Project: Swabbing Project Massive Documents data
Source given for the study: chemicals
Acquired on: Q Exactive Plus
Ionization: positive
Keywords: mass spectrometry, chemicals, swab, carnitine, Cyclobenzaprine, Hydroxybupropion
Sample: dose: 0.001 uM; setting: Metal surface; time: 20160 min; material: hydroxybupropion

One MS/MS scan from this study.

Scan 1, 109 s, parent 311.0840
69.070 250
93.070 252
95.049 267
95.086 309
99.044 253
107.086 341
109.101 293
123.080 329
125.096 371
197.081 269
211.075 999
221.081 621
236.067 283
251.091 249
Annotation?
Reads as calcium adduct ion (CaC16H17NO3+). This scan alone may not settle the call.
